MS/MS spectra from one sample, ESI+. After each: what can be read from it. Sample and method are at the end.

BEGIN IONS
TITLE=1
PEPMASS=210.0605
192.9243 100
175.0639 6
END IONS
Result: Reads as inorganic or metal-containing ion. This scan alone may not settle the call. It comes off at 8.0 min. Energy setting: 35.

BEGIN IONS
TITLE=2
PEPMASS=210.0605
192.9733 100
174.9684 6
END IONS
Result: Reads as inorganic or metal-containing ion. This scan alone may not settle the call. It comes off at 8.0 min. Energy setting: 35.

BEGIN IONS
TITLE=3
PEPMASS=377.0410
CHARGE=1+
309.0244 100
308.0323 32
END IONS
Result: Reads as inorganic or metal-containing ion. This scan alone may not settle the call. It comes off at 8.1 min. Energy setting: 35.

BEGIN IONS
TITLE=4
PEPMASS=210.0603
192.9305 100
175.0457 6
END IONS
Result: Reads as inorganic or metal-containing ion. This scan alone may not settle the call. It comes off at 8.1 min. Energy setting: 35.

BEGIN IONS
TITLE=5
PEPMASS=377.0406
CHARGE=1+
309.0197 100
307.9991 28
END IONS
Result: Reads as inorganic or metal-containing ion. This scan alone may not settle the call. It comes off at 8.1 min. Energy setting: 35.

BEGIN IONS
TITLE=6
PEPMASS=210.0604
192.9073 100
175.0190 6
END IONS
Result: Reads as inorganic or metal-containing ion. This scan alone may not settle the call. It comes off at 8.1 min. Energy setting: 35.

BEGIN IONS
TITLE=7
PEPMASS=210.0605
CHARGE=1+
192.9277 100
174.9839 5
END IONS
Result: Reads as inorganic or metal-containing ion. This scan alone may not settle the call. It comes off at 8.2 min. Energy setting: 35.

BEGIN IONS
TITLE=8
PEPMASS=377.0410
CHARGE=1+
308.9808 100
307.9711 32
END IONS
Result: Reads as inorganic or metal-containing ion. This scan alone may not settle the call. It comes off at 8.2 min. Energy setting: 35.

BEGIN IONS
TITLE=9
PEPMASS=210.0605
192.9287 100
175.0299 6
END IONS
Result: Reads as inorganic or metal-containing ion. This scan alone may not settle the call. It comes off at 8.2 min. Energy setting: 35.

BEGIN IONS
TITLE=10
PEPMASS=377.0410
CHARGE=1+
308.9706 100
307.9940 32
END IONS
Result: Reads as inorganic or metal-containing ion. This scan alone may not settle the call. It comes off at 8.2 min. Energy setting: 35.

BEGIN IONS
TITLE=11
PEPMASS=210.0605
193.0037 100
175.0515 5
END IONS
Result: Reads as inorganic or metal-containing ion. This scan alone may not settle the call. It comes off at 8.2 min. Energy setting: 35.

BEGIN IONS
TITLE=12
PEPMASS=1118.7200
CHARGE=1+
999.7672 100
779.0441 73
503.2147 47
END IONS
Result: Best ion formula, uncertain: C60H96N9O11+. This ion alone may not settle the call. Much of the strong signal is not assigned to this ion. It comes off at 8.2 min. Energy setting: 35.

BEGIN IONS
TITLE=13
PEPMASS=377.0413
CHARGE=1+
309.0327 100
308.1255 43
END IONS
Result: Reads as inorganic or metal-containing ion. This scan alone may not settle the call. It comes off at 8.2 min. Energy setting: 35.

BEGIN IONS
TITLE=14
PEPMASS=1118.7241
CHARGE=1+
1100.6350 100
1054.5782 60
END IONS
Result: Best ion formula, uncertain: C60H96N9O11+. This ion alone may not settle the call. Much of the strong signal is not assigned to this ion. It comes off at 8.3 min. Energy setting: 35.

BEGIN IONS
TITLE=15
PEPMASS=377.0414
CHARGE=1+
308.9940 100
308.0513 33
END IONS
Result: Reads as inorganic or metal-containing ion. This scan alone may not settle the call. It comes off at 8.3 min. Energy setting: 35.

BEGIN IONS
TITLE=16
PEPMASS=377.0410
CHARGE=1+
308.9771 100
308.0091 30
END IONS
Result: Reads as inorganic or metal-containing ion. This scan alone may not settle the call. It comes off at 8.3 min. Energy setting: 35.

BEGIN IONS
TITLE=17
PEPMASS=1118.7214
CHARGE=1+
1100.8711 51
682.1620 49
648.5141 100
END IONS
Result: Best ion formula, uncertain: C60H96N9O11+. This ion alone may not settle the call. Much of the strong signal is not assigned to this ion. It comes off at 8.3 min. Energy setting: 35.

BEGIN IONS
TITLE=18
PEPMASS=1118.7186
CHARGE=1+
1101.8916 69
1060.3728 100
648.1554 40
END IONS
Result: Best ion formula, uncertain: C60H96N9O11+. This ion alone may not settle the call. Much of the strong signal is not assigned to this ion. It comes off at 8.3 min. Energy setting: 35.

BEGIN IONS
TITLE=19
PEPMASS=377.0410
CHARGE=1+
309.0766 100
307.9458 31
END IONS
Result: Reads as inorganic or metal-containing ion. This scan alone may not settle the call. It comes off at 8.3 min. Energy setting: 35.

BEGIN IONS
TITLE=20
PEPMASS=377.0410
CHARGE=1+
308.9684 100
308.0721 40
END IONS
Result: Reads as inorganic or metal-containing ion. This scan alone may not settle the call. It comes off at 8.4 min. Energy setting: 35.

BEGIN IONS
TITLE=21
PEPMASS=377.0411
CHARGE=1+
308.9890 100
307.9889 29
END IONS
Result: Reads as inorganic or metal-containing ion. This scan alone may not settle the call. It comes off at 8.4 min. Energy setting: 35.

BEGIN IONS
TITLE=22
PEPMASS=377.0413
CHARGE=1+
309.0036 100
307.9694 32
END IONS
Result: Reads as inorganic or metal-containing ion. This scan alone may not settle the call. It comes off at 8.4 min. Energy setting: 35.

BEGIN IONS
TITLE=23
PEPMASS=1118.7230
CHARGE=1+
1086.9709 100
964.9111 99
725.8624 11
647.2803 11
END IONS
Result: Best ion formula, uncertain: C60H96N9O11+. This ion alone may not settle the call. Much of the strong signal is not assigned to this ion. It comes off at 8.5 min. Energy setting: 35.

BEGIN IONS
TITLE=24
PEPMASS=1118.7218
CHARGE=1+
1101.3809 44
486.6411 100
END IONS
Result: Best ion formula, uncertain: C60H96N9O11+. This ion alone may not settle the call. Much of the strong signal is not assigned to this ion. It comes off at 8.6 min. Energy setting: 35.

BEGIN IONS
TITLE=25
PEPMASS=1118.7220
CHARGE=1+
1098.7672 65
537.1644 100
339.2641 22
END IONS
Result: Best ion formula, uncertain: C60H96N9O11+. This ion alone may not settle the call. Much of the strong signal is not assigned to this ion. It comes off at 8.7 min. Energy setting: 35.

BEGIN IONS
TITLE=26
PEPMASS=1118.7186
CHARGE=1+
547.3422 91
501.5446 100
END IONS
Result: Best ion formula, uncertain: C60H96N9O11+. This ion alone may not settle the call. Much of the strong signal is not assigned to this ion. It comes off at 8.8 min. Energy setting: 35.

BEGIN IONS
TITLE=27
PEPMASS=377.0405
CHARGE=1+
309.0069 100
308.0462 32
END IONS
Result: Reads as inorganic or metal-containing ion. This scan alone may not settle the call. It comes off at 8.8 min. Energy setting: 35.

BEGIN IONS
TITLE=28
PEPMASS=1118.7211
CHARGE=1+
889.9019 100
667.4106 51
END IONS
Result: Best ion formula, uncertain: C60H96N9O11+. This ion alone may not settle the call. Much of the strong signal is not assigned to this ion. It comes off at 8.9 min. Energy setting: 35.

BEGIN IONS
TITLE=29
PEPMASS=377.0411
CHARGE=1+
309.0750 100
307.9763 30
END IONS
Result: Reads as inorganic or metal-containing ion. This scan alone may not settle the call. It comes off at 8.9 min. Energy setting: 35.

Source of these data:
Organism listed for the study: Brassica oleracea var. capitata
Acquired on: LTQ-FT (Thermo Fisher Scientific)
Sample: cultivar: Teruyoshi; organism: Brassica oleracea var. capitata; tissue: leaf
Project: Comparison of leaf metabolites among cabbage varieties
